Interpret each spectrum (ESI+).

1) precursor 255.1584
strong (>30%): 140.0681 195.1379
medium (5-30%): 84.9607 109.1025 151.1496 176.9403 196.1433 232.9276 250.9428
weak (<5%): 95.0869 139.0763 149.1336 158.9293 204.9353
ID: Ion C14H23O4+, likely [M+H]+ of C14H22O4; structure open. Some main peaks are unassigned, so the spectrum may be mixed. tR 258 s.

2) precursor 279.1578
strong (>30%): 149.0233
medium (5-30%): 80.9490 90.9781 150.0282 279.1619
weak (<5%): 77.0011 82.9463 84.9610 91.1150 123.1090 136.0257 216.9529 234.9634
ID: [M+H]+ of C16H22O4; a weak lead is Dibutyl phthalate, CCCCOC(=O)c1ccccc1C(=O)OCCCC or something close to it. Class: Benzene and substituted derivatives. A better scan would help confirm this. tR 260 s.
Peaks: m/z 149.0233 C8H5O3+ (C8H18O lost); m/z 279.1619 C16H23O4+ precursor
Structure candidates for C16H22O4 [M+H]+, most likely first: 66% Dibutyl phthalate, CCCCOC(=O)c1ccccc1C(=O)OCCCC; 7% Diisobutyl phthalate, CC(C)COC(=O)c1ccccc1C(=O)OCC(C)C; 27% not listed

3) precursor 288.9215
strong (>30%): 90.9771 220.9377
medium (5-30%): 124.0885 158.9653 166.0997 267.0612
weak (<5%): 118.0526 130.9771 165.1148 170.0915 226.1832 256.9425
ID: Reads as inorganic or metal-containing ion. tR 262 s.

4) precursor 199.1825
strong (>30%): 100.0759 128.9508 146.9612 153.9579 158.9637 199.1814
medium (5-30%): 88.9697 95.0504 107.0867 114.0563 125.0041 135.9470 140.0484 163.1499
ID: Low-mass fragments fit 100.0759 C5H10NO+. tR 264 s.

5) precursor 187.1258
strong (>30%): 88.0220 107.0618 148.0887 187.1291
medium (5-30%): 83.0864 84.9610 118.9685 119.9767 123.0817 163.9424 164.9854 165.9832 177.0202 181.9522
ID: Low-mass fragments fit 83.0864 C6H11+. tR 265 s.

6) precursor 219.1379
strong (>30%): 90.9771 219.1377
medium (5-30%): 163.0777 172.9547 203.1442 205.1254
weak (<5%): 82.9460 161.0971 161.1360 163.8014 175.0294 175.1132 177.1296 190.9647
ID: Tentative composition C14H19O2+. This spectrum alone may not be enough to confirm it. tR 266 s.

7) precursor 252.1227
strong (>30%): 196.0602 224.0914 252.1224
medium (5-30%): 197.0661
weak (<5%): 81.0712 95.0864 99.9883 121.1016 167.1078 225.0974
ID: The ion is C13H18NO4+. tR 267 s.

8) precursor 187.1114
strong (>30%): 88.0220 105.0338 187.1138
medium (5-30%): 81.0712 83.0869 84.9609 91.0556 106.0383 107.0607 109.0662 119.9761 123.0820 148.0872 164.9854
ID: Ion C13H15O+, likely [M+H]+ of C13H14O; structure open. tR 269 s.
Peaks: m/z 105.0338 C7H5O+ (C6H10 lost); m/z 187.1138 C13H15O+ precursor

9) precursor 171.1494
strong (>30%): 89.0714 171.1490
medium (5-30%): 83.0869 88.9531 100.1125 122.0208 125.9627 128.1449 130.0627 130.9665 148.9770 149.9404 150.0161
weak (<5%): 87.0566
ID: Ion C9H19N2O+, likely [M+H]+ of C9H18N2O; structure open. tR 271 s.

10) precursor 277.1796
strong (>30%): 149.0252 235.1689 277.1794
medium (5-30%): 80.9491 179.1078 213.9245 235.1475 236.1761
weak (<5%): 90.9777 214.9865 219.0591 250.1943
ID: The ion is C17H25O3+. A better scan would help confirm this. tR 272 s.

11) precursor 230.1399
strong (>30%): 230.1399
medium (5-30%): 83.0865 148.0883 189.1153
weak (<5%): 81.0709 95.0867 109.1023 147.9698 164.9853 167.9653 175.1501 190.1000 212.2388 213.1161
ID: The ion is C12H16N5+. A better scan would help confirm this. tR 272 s.

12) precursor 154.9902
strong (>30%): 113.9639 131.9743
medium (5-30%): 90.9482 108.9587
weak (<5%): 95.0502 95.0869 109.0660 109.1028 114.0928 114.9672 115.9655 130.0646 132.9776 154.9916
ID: Likely iron adduct ion: FeC4H7N2O+. tR 273 s.

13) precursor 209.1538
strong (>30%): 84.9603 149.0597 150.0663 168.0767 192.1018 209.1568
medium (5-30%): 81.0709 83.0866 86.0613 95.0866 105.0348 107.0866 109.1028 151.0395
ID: Unassigned. tR 274 s.

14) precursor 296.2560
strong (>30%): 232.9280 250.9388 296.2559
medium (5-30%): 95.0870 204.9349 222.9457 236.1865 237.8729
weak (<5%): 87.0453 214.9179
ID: Reads as inorganic or metal-containing ion. tR 274 s.

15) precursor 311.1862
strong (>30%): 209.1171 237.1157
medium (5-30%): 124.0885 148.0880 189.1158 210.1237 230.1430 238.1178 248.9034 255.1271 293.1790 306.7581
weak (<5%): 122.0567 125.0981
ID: Tentative composition C17H27O5+. tR 278 s.

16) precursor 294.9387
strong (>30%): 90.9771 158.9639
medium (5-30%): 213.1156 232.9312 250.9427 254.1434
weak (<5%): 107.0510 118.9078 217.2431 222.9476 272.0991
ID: Reads as inorganic or metal-containing ion. tR 280 s.

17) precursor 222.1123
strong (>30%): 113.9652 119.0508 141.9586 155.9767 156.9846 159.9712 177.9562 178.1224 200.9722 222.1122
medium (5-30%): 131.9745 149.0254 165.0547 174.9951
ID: Tentative composition C12H16NO3+. This spectrum alone may not be enough to confirm it. Some main peaks are unassigned, so the spectrum may be mixed. tR 285 s.

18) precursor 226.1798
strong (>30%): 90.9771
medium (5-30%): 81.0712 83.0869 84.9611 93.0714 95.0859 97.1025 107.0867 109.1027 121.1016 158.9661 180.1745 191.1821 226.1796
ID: Tentative composition C13H24NO2+. A better scan would help confirm this. Some main peaks are unassigned, so the spectrum may be mixed. tR 286 s.

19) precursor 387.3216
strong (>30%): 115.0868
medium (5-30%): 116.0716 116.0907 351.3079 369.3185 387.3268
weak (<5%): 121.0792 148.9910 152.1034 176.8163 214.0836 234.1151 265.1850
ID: Ion C21H43N2O4+, likely [M+H]+ of C21H42N2O4; structure open. Class: Carboxylic acids and derivatives. A better scan would help confirm this. tR 287 s.
Peaks: m/z 115.0868 C5H11N2O+; m/z 116.0716 C5H10NO2+; m/z 387.3268 C21H43N2O4+ precursor

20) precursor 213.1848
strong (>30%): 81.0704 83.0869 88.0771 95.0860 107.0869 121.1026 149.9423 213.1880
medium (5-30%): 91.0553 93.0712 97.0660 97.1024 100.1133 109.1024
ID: Low-mass fragments fit 95.0860 C7H11+, 81.0704 C6H9+. tR 290 s.

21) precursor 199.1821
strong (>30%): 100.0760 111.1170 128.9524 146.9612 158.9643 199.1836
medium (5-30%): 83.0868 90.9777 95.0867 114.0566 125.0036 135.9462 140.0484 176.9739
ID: Low-mass fragments fit 111.1170 C8H15+, 100.0760 C5H10NO+. tR 292 s.

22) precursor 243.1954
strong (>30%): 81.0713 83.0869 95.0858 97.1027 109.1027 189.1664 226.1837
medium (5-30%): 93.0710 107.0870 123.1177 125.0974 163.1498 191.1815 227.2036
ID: Tentative composition C14H27O3+. This spectrum alone may not be enough to confirm it. tR 293 s.

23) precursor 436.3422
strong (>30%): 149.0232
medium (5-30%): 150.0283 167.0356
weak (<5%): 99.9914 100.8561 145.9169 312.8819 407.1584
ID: Tentative composition C26H46NO4+. A better scan would help confirm this. tR 294 s.
Peaks: m/z 149.0232 C8H5O3+
Structure candidates for C26H42O4 [M+NH4]+, most likely first: 20% Dinonyl phthalate, CCCCCCCCCOC(=O)c1ccccc1C(=O)OCCCCCCCCC; 5% 2-octadecoxycarbonylbenzoic acid, CCCCCCCCCCCCCCCCCCOC(=O)c1ccccc1C(=O)O; 3% Octyl decyl phthalate, CCCCCCCCCCOC(=O)c1ccccc1C(=O)OCCCCCCCC; 72% not listed

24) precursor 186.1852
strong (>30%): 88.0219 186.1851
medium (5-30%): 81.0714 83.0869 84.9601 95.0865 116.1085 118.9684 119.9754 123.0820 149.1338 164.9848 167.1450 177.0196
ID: Tentative composition C11H24NO+. Some main peaks are unassigned, so the spectrum may be mixed. tR 294 s.

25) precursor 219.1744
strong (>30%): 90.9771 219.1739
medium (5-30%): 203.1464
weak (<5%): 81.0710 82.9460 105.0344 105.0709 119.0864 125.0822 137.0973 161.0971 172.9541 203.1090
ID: Tentative composition C15H23O+. tR 295 s.

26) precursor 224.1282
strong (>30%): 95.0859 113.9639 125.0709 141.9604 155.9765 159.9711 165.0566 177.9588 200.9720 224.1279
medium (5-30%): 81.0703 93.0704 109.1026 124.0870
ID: Tentative composition C12H18NO3+. This spectrum alone may not be enough to confirm it. Some main peaks are unassigned, so the spectrum may be mixed. tR 297 s.

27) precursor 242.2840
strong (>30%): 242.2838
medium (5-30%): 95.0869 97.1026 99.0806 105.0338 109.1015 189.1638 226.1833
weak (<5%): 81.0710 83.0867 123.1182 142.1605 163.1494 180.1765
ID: Tentative composition C16H36N+. tR 299 s.

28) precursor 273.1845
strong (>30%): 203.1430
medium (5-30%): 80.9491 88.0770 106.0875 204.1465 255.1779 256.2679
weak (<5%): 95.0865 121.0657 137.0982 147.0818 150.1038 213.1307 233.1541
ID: Tentative composition C18H25O2+. Another ion of the same compound would help confirm this. tR 302 s.
Peaks: m/z 147.0818 C10H11O+ (C8H14O lost); m/z 203.1430 C14H19O+ (C4H6O lost)

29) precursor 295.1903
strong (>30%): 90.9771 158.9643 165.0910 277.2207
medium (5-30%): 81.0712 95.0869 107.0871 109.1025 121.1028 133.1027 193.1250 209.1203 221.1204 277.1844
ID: Tentative composition C17H27O4+. Some main peaks are unassigned, so the spectrum may be mixed. tR 303 s.

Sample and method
Source given for the study: drinking fountain
MS platform: Q Exactive
Preparation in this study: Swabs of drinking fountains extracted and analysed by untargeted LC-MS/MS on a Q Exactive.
This injection: setting: public drinking fountain; material: drinking fountain swab
Dataset: Wide MS Course Human Habitat Group 5
